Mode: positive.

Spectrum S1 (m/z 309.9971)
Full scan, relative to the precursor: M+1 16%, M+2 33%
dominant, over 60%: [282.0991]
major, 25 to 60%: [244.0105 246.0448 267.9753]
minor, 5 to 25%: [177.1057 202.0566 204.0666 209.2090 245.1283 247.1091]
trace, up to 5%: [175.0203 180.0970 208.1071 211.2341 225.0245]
Likely inorganic or metal-containing ion. A better scan would help confirm this. Eluted at 3.6 min. CE 35.

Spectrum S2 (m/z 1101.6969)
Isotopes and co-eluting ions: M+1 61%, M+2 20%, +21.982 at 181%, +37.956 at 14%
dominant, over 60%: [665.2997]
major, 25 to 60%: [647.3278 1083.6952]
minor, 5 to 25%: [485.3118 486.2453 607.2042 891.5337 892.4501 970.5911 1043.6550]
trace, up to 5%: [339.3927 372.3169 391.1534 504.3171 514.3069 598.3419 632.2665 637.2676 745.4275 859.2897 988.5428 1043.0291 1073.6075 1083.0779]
Tentatively Aureobasidin A, CCC(C)C1NC(=O)C2CCCN2C(=O)C(Cc2ccccc2)N(C)C(=O)C(Cc2ccccc2)NC(=O)C(C(C)C)N(C)C(=O)C(C(C)CC)OC(=O)C(C(C)(C)O)N(C)C(=O)C(CC(C)C)NC(=O)C(C(C)C)N(C)C1=O or a related isomer (C60H92N8O11, [M+H]+). A better scan would help confirm this. Eluted at 3.6 min. CE 35.
Candidates for C60H92N8O11 [M+H]+, with the chance of each: 0.52 Aureobasidin A, CCC(C)C1NC(=O)C2CCCN2C(=O)C(Cc2ccccc2)N(C)C(=O)C(Cc2ccccc2)NC(=O)C(C(C)C)N(C)C(=O)C(C(C)CC)OC(=O)C(C(C)(C)O)N(C)C(=O)C(CC(C)C)NC(=O)C(C(C)C)N(C)C1=O; 0.06 CCC(C)C1OC(=O)C(C(C)(C)O)N(C)C(=O)C(CC(C)C)NC(=O)C(C(C)C)N(C)C(=O)C(CC(C)C)NC(=O)C2CCCN2C(=O)C(Cc2ccccc2)N(C)C(=O)C(Cc2ccccc2)NC(=O)C(C(C)C)N(C)C1=O; 0.42 something else

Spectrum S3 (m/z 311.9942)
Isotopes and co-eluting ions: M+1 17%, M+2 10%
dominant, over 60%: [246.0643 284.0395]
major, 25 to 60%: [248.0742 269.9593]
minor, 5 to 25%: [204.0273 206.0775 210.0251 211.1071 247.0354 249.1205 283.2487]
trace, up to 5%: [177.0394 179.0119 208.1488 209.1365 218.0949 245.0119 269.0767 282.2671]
Likely metal adduct ion. A better scan would help confirm this. Eluted at 3.6 min. CE 35.

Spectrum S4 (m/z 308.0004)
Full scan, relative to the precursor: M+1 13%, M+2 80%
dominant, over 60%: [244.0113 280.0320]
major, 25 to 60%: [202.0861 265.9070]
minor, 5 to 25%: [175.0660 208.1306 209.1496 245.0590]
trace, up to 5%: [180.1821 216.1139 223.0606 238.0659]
Likely inorganic or metal-containing ion. A better scan would help confirm this. Eluted at 3.7 min. CE 35.

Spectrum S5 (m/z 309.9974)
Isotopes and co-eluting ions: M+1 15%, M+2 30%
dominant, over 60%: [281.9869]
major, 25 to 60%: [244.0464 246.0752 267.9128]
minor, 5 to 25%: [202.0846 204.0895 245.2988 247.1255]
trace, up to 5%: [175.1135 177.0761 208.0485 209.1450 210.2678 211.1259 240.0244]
Likely inorganic or metal-containing ion. A better scan would help confirm this. Eluted at 3.7 min. CE 35.

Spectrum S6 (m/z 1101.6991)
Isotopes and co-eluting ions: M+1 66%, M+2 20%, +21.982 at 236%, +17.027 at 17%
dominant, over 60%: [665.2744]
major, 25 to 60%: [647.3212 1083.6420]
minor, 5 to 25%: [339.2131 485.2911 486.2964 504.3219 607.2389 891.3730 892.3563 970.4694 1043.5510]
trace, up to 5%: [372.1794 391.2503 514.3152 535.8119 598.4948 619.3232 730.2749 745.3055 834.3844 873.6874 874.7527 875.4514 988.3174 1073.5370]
Tentatively Aureobasidin A, CCC(C)C1NC(=O)C2CCCN2C(=O)C(Cc2ccccc2)N(C)C(=O)C(Cc2ccccc2)NC(=O)C(C(C)C)N(C)C(=O)C(C(C)CC)OC(=O)C(C(C)(C)O)N(C)C(=O)C(CC(C)C)NC(=O)C(C(C)C)N(C)C1=O or a related isomer (C60H92N8O11, [M+H]+). A better scan would help confirm this. Eluted at 3.7 min. CE 35.
Candidates for C60H92N8O11 [M+H]+, with the chance of each: 0.52 Aureobasidin A, CCC(C)C1NC(=O)C2CCCN2C(=O)C(Cc2ccccc2)N(C)C(=O)C(Cc2ccccc2)NC(=O)C(C(C)C)N(C)C(=O)C(C(C)CC)OC(=O)C(C(C)(C)O)N(C)C(=O)C(CC(C)C)NC(=O)C(C(C)C)N(C)C1=O; 0.03 CCC(C)C1OC(=O)C(C(C)(C)O)N(C)C(=O)C(CC(C)C)NC(=O)C(C(C)C)N(C)C(=O)C(CC(C)C)NC(=O)C2CCCN2C(=O)C(Cc2ccccc2)N(C)C(=O)C(Cc2ccccc2)NC(=O)C(C(C)C)N(C)C1=O; 0.45 something else

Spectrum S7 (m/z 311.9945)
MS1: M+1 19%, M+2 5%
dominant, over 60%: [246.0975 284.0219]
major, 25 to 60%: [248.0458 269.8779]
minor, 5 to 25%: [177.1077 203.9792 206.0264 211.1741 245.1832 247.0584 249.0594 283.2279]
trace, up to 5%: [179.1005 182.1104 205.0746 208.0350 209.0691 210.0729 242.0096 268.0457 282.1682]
Likely metal adduct ion. A better scan would help confirm this. Eluted at 3.7 min. CE 35.

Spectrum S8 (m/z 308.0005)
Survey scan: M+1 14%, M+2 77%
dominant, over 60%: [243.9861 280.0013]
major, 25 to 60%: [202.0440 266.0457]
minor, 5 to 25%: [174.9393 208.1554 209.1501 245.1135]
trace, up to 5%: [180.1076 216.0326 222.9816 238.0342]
Likely inorganic or metal-containing ion. A better scan would help confirm this. Eluted at 3.7 min. CE 35.

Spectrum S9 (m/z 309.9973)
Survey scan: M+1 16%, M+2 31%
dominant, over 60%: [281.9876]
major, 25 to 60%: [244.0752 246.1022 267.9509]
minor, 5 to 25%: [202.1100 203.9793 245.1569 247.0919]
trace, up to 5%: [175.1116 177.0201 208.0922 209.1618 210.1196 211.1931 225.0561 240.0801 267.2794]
Likely inorganic or metal-containing ion. A better scan would help confirm this. Eluted at 3.7 min. CE 35.

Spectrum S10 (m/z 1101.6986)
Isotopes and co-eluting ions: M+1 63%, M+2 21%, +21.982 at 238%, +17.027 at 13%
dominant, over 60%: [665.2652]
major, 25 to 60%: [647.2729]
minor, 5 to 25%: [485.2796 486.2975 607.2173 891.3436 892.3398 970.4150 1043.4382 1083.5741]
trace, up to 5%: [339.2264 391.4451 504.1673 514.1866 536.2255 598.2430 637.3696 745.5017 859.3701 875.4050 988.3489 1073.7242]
Tentatively Aureobasidin A, CCC(C)C1NC(=O)C2CCCN2C(=O)C(Cc2ccccc2)N(C)C(=O)C(Cc2ccccc2)NC(=O)C(C(C)C)N(C)C(=O)C(C(C)CC)OC(=O)C(C(C)(C)O)N(C)C(=O)C(CC(C)C)NC(=O)C(C(C)C)N(C)C1=O or a related isomer (C60H92N8O11, [M+H]+). Eluted at 3.7 min. CE 35.
Candidates for C60H92N8O11 [M+H]+, with the chance of each: 0.56 Aureobasidin A, CCC(C)C1NC(=O)C2CCCN2C(=O)C(Cc2ccccc2)N(C)C(=O)C(Cc2ccccc2)NC(=O)C(C(C)C)N(C)C(=O)C(C(C)CC)OC(=O)C(C(C)(C)O)N(C)C(=O)C(CC(C)C)NC(=O)C(C(C)C)N(C)C1=O; 0.44 something else

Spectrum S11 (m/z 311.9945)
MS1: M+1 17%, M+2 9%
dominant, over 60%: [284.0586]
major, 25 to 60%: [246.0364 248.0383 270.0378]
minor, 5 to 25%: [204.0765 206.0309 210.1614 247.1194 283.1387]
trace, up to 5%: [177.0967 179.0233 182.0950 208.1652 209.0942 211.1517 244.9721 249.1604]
Likely metal adduct ion. A better scan would help confirm this. Eluted at 3.7 min. CE 35.

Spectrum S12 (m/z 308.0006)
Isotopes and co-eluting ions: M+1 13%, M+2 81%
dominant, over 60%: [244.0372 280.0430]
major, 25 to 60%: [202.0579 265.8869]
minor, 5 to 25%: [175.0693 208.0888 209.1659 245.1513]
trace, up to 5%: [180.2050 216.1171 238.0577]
Likely inorganic or metal-containing ion. A better scan would help confirm this. Eluted at 3.7 min. CE 35.

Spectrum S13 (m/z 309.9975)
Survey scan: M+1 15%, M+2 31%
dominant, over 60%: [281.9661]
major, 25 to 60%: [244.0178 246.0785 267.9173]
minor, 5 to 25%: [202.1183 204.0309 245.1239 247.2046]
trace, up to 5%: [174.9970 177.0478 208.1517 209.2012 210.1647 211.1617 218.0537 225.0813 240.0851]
Likely inorganic or metal-containing ion. A better scan would help confirm this. Eluted at 3.7 min. CE 35.

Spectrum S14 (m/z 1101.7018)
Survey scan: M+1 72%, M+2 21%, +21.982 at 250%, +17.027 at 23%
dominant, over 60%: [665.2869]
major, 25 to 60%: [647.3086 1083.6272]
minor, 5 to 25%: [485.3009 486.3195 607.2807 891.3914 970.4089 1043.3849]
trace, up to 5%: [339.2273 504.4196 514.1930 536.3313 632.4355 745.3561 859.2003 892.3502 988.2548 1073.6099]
Tentatively Aureobasidin A, CCC(C)C1NC(=O)C2CCCN2C(=O)C(Cc2ccccc2)N(C)C(=O)C(Cc2ccccc2)NC(=O)C(C(C)C)N(C)C(=O)C(C(C)CC)OC(=O)C(C(C)(C)O)N(C)C(=O)C(CC(C)C)NC(=O)C(C(C)C)N(C)C1=O or a related isomer (C60H92N8O11, [M+H]+). A better scan would help confirm this. Eluted at 3.7 min. CE 35.
Candidates for C60H92N8O11 [M+H]+, with the chance of each: 0.52 Aureobasidin A, CCC(C)C1NC(=O)C2CCCN2C(=O)C(Cc2ccccc2)N(C)C(=O)C(Cc2ccccc2)NC(=O)C(C(C)C)N(C)C(=O)C(C(C)CC)OC(=O)C(C(C)(C)O)N(C)C(=O)C(CC(C)C)NC(=O)C(C(C)C)N(C)C1=O; 0.03 CCC(C)C1OC(=O)C(C(C)(C)O)N(C)C(=O)C(CC(C)C)NC(=O)C(C(C)C)N(C)C(=O)C(CC(C)C)NC(=O)C2CCCN2C(=O)C(Cc2ccccc2)N(C)C(=O)C(Cc2ccccc2)NC(=O)C(C(C)C)N(C)C1=O; 0.45 something else

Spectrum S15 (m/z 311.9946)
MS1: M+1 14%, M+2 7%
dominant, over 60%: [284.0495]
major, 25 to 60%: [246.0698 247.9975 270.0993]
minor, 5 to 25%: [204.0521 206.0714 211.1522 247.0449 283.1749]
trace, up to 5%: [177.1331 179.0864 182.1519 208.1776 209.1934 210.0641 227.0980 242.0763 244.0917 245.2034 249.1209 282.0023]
Likely metal adduct ion. A better scan would help confirm this. Eluted at 3.7 min. CE 35.

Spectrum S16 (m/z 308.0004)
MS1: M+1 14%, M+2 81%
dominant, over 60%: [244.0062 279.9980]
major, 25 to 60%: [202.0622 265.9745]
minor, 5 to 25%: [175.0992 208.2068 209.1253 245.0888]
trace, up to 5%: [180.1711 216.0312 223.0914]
Likely inorganic or metal-containing ion. A better scan would help confirm this. Eluted at 3.7 min. CE 35.

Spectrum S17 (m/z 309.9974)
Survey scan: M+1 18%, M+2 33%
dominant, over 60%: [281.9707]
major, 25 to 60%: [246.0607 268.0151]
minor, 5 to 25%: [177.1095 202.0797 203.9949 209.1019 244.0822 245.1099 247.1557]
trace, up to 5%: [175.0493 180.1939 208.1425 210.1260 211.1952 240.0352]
Likely inorganic or metal-containing ion. A better scan would help confirm this. Eluted at 3.7 min. CE 35.

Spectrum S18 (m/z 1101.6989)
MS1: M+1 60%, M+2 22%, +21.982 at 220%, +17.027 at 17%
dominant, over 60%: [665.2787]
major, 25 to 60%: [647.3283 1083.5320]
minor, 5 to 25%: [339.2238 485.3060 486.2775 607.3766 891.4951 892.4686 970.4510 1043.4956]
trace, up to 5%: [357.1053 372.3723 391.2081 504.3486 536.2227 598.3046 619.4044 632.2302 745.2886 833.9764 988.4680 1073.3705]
Tentatively Aureobasidin A, CCC(C)C1NC(=O)C2CCCN2C(=O)C(Cc2ccccc2)N(C)C(=O)C(Cc2ccccc2)NC(=O)C(C(C)C)N(C)C(=O)C(C(C)CC)OC(=O)C(C(C)(C)O)N(C)C(=O)C(CC(C)C)NC(=O)C(C(C)C)N(C)C1=O or a related isomer (C60H92N8O11, [M+H]+). Eluted at 3.8 min. CE 35.
Candidates for C60H92N8O11 [M+H]+, with the chance of each: 0.56 Aureobasidin A, CCC(C)C1NC(=O)C2CCCN2C(=O)C(Cc2ccccc2)N(C)C(=O)C(Cc2ccccc2)NC(=O)C(C(C)C)N(C)C(=O)C(C(C)CC)OC(=O)C(C(C)(C)O)N(C)C(=O)C(CC(C)C)NC(=O)C(C(C)C)N(C)C1=O; 0.44 something else

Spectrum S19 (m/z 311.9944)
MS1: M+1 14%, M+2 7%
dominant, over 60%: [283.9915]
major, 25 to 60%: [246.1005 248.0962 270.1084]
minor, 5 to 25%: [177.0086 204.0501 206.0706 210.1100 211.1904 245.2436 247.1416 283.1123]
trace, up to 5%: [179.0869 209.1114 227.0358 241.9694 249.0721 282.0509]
Likely inorganic or metal-containing ion. A better scan would help confirm this. Eluted at 3.8 min. CE 35.

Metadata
Source given for the study: Brassica oleracea var. capitata
MS platform: LTQ-FT (Thermo Fisher Scientific)
Sample: organism: Brassica oleracea var. capitata; cultivar: T-767; tissue: leaf
Data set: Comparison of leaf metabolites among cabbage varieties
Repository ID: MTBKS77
